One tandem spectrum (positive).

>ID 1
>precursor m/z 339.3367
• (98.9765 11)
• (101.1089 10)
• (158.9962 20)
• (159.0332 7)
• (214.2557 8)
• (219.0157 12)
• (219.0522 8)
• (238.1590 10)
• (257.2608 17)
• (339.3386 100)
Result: Tentative composition C21H43N2O+. This scan alone may not settle the call. RT 3.5 min.

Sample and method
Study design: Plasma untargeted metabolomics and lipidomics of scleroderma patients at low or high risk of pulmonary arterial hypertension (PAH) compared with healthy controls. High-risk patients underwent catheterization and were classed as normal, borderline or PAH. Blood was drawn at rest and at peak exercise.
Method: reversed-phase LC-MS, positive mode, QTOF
Run type: pooled QC
Title: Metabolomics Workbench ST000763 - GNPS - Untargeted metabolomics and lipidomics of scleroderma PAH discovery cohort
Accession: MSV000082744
